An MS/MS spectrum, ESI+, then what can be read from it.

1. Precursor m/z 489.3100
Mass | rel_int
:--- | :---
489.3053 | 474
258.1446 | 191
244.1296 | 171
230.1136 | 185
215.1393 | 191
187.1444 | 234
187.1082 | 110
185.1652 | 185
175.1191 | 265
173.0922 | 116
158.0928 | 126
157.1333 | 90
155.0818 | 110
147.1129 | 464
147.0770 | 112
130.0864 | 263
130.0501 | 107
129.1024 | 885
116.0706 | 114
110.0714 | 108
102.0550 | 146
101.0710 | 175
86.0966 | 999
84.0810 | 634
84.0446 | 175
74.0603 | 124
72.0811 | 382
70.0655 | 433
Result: Fragments with one fitting formula: 173.0922 C7H13N2O3+, 158.0928 C6H12N3O2+, 155.0818 C7H11N2O2+, 147.1129 C6H15N2O2+, 147.0770 C5H11N2O3+, 130.0864 C6H12NO2+, 130.0501 C5H8NO3+, 129.1024 C6H13N2O+, 116.0706 C5H10NO2+, 110.0714 C5H8N3+, 102.0550 C4H8NO2+, 101.0710 C4H9N2O+, 86.0966 C5H12N+, 84.0810 C5H10N+, 84.0446 C4H6NO+, 74.0603 C3H8NO+, 72.0811 C4H10N+, 70.0655 C4H8N+. Possible markers: 86.0966 (leucine or isoleucine immonium), 84.0810 (lysine or pipecolate immonium), 84.0446 (glutamate or glutamine fragment). Formula candidates: C23H45N4O5S+, score 0.21. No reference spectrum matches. RT 21 s.

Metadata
Species: Mus musculus
MS platform: Q Exactive
Preparation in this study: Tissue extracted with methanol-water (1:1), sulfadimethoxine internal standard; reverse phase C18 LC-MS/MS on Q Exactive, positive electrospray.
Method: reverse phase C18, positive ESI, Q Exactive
Extract: methanol-water (1:1)
Dataset: ABX 3D Mouse Plates 1-16
Keywords: 3DMouse
